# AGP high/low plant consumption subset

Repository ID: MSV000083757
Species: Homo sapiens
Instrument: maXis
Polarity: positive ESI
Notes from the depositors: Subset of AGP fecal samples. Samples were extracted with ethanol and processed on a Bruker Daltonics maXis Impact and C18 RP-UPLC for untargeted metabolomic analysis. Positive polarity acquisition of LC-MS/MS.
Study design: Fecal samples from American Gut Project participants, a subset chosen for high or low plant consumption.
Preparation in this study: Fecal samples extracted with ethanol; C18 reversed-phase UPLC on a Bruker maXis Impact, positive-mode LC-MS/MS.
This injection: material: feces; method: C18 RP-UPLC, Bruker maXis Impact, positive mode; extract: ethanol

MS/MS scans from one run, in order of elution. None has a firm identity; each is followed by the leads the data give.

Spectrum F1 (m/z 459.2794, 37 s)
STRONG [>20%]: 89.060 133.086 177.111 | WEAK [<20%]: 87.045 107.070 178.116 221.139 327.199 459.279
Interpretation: [M+H]+ of C20H42O11, probably decaethylene glycol, OCCOCCOCCOCCOCCOCCOCCOCCOCCOCCO. This scan alone may not settle the call. (p = 0.74).
Fragment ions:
  459.279 C20H43O11+ (precursor)
  221.139 C10H21O5+ (piece *CCOCCOCCOCCOCCO)
  133.086 C6H13O3+ (piece *CCOCCOCCO)
  107.070 C4H11O3+ (piece *OCCOCCO)
  89.060 C4H9O2+ (piece *CCOCCO)
Candidates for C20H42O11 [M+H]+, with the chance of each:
  decaethylene glycol, OCCOCCOCCOCCOCCOCCOCCOCCOCCOCCO, p=0.74
  not listed, p=0.26

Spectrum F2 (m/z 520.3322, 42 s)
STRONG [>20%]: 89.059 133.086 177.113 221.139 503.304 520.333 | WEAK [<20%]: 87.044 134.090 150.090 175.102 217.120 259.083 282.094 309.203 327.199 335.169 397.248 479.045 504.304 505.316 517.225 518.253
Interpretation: Composition C22H50NO12+; not identified further. This scan alone may not settle the call. (p = 0.97).
Fragment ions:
  520.333 C22H50NO12+ (precursor)
  221.139 C10H21O5+
  177.113 C8H17O4+
  150.090 C9H12NO+
  133.086 C6H13O3+
  89.059 C4H9O2+
  87.044 C4H7O2+

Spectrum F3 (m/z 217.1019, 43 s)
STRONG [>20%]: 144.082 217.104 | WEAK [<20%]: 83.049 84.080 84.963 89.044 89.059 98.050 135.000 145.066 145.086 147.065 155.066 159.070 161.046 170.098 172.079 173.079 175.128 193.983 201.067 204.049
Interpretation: Fragments with one fitting formula: 89.059 C4H9O2+.

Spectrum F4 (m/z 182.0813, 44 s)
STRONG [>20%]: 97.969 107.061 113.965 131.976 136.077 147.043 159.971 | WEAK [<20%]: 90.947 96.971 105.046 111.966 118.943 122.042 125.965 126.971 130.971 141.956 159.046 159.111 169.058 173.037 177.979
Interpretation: Best ion formula, uncertain: C9H12NO3+. Much of the strong signal is not assigned to this ion.

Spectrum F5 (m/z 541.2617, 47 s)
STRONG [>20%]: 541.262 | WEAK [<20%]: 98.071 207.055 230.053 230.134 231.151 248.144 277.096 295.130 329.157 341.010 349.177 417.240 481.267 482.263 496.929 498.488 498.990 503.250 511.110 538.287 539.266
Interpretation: Best ion formula, uncertain: C22H46KO12+. Another ion of the same compound would help confirm this.

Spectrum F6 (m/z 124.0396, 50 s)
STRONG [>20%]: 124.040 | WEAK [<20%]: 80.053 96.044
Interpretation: [M+H]+ of C6H5NO2, probably nicotinic acid, O=C(O)c1cccnc1. (p = 0.76).
Fragment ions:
  124.040 C6H6NO2+ (precursor)
  96.044 C5H6NO+
Candidates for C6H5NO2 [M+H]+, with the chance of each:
  nicotinic acid, O=C(O)c1cccnc1, p=0.76
  Isonicotinic acid, O=C(O)c1ccncc1, p=0.10
  not listed, p=0.14

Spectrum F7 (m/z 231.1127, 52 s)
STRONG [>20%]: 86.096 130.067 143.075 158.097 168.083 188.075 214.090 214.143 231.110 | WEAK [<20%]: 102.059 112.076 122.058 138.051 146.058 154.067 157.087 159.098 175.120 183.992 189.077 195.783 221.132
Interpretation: Fragments with one fitting formula: 158.097 C11H12N+, 157.087 C8H13O3+, 112.076 C6H10NO+.

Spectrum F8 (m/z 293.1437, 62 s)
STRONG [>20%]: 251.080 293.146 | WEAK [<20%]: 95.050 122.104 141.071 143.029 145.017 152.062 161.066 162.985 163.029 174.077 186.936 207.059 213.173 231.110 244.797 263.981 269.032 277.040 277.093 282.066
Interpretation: Fragments with one fitting formula: 141.071 C11H9+, 95.050 C6H7O+.

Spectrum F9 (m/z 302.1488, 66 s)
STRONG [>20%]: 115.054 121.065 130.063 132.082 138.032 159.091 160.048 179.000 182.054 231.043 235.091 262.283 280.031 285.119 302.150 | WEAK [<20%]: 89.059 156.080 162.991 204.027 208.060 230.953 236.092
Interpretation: Best ion formula, uncertain: C16H20N3O3+. Much of the strong signal is not assigned to this ion.

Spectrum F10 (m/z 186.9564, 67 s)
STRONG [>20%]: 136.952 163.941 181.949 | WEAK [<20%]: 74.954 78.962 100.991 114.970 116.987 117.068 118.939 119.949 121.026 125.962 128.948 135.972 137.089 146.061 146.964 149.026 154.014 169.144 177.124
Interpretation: Reads as inorganic or metal-containing ion. (p = 0.65)

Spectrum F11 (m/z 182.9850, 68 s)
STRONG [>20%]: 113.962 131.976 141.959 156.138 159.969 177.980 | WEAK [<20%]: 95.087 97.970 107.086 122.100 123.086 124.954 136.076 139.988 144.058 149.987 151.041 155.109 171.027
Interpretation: Reads as inorganic or metal-containing ion. (p = 0.80)

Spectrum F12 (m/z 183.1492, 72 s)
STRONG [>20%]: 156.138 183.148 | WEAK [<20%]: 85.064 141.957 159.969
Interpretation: Likely formula C10H18N2O ([M+H]+, ion C10H19N2O+). This scan alone may not settle the call. (p = 0.86).
Fragment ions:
  183.148 C10H19N2O+ (precursor)
  156.138 C9H18NO+

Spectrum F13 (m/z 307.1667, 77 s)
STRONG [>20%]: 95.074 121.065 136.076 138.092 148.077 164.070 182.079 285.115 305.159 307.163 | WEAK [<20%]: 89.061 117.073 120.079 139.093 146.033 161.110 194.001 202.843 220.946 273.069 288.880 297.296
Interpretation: Precursor loses C6H10O4 to 161.110. Fragments with one fitting formula: 138.092 C8H12NO+, 136.076 C8H10NO+, 121.065 C8H9O+.

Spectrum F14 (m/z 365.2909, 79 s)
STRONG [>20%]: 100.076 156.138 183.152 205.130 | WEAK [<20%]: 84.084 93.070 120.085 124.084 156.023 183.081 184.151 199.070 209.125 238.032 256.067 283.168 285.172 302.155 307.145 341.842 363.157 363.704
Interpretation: Best ion formula, uncertain: C20H37N4O2+.

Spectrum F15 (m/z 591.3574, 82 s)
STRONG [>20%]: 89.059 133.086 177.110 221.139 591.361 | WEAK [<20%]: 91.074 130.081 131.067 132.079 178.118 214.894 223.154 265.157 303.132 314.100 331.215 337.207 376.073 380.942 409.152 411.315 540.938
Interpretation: [M+H]+ of C26H54O14, probably HO-PEG13-OH, OCCOCCOCCOCCOCCOCCOCCOCCOCCOCCOCCOCCOCCO. Class: Organooxygen compounds. (p = 0.85).
Fragment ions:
  591.361 C26H55O14+ (precursor)
  223.154 C10H23O5+ (piece *CCOCCOCCOCCOCCO)
  221.139 C10H21O5+ (piece *CCOCCOCCOCCOCCO)
  133.086 C6H13O3+ (piece *CCOCCOCCO)
  89.059 C4H9O2+ (piece *CCOCCO)
Candidates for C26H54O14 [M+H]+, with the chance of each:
  HO-PEG13-OH, OCCOCCOCCOCCOCCOCCOCCOCCOCCOCCOCCOCCOCCO, p=0.85
  not listed, p=0.15

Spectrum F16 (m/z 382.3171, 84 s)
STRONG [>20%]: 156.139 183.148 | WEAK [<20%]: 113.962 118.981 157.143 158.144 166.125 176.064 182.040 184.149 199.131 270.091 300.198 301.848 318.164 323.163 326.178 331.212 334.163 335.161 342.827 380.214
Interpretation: Best ion formula, uncertain: C20H40N5O2+. Another ion of the same compound would help confirm this. (p = 0.53).
Fragment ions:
  183.148 C10H19N2O+
  156.139 C9H18NO+

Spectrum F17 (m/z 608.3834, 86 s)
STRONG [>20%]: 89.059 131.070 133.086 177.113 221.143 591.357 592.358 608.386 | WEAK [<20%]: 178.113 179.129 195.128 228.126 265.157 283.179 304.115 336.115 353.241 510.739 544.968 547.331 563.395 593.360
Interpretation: [M+NH4]+ of C26H54O14; probably HO-PEG13-OH, OCCOCCOCCOCCOCCOCCOCCOCCOCCOCCOCCOCCOCCO or a near isomer. (p = 0.90).
Fragment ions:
  608.386 C26H58NO14+ (precursor)
  591.357 C26H55O14+
  547.331 C24H51O13+
  336.115 C9H22NO12+
  179.129 C8H19O4+
  177.113 C8H17O4+
  133.086 C6H13O3+
  131.070 C6H11O3+
  89.059 C4H9O2+
Candidates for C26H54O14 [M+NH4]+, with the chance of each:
  HO-PEG13-OH, OCCOCCOCCOCCOCCOCCOCCOCCOCCOCCOCCOCCOCCO, p=0.41
  not listed, p=0.59

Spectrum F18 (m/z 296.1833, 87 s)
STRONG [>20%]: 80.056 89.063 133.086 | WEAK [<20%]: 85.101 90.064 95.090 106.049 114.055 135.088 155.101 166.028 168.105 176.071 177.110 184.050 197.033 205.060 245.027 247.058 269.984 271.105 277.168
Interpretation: Fragments with one fitting formula: 133.086 C6H13O3+, 114.055 C5H8NO2+, 85.101 C6H13+.

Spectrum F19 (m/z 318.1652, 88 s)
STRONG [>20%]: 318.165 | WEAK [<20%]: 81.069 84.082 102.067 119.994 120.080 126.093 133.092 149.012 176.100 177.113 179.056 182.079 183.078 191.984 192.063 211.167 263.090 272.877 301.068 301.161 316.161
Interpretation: Best ion formula, uncertain: C13H24N3O6+. The call may need more than this one scan.

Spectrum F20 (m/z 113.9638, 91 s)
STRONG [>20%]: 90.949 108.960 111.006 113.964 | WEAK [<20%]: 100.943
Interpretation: Reads as inorganic or metal-containing ion. (p = 0.65)

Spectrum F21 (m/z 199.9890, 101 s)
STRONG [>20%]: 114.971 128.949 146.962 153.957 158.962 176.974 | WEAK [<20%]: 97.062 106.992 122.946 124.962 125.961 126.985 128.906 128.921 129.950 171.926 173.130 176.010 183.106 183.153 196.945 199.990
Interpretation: Reads as inorganic or metal-containing ion. (p = 0.80)

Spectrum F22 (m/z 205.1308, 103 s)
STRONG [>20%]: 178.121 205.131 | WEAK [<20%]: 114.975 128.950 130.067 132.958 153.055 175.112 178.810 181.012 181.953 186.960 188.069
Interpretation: Composition C10H18N2NaO+; not identified further. Another ion of the same compound would help confirm this.
